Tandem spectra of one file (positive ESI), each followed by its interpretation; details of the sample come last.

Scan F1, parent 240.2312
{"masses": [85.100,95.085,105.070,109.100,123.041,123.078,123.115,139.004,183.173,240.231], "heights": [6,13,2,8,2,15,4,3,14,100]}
Best ion formula, uncertain: C15H30NO+. Estimated probability 0.60. Retention 5.7 min.
Annotated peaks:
- 240.231 C15H30NO+ precursor
- 183.173 C12H23O+ loss of C3H7N
- 123.115 C9H15+
- 109.100 C8H13+
- 95.085 C7H11+
- 85.100 C6H13+

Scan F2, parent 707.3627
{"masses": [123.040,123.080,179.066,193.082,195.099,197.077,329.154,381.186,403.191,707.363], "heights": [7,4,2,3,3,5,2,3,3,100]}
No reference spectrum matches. No confident formula. Retention 7.3 min.

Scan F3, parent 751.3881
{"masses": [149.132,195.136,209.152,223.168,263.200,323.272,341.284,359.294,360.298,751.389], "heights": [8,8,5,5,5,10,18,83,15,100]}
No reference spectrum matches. No confident formula. Fragments with one fitting formula: 149.132 C11H17+. Retention 7.4 min.

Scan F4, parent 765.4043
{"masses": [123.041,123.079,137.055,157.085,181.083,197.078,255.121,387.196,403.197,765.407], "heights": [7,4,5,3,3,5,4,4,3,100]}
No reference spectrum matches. No confident formula. Fragments with one fitting formula: 157.085 C8H13O3+. Retention 7.8 min.

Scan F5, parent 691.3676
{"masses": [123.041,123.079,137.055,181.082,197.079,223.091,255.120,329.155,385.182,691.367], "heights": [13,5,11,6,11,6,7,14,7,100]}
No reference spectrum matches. No confident formula. Retention 8.1 min.

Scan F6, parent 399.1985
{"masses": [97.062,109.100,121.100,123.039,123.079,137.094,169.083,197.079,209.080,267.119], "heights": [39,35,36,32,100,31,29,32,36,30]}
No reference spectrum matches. Candidate ion formulas, none certain: C18H32NaO8+ 0.15. Fragments with one fitting formula: 121.100 C9H13+, 109.100 C8H13+. Retention 10.5 min.

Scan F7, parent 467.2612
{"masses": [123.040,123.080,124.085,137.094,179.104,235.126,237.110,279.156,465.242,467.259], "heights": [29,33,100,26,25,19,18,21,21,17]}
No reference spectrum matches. No confident formula. Fragments with one fitting formula: 124.085 C6H10N3+. Retention 12.0 min.

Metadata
Source given for the study: Homo sapiens
Mass spectrometer: maXis
Sample: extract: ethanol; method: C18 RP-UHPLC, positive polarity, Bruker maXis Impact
Project: CIAO C18-LC-MS/MS Positive Polarity
Tags: fecal, plasma, food
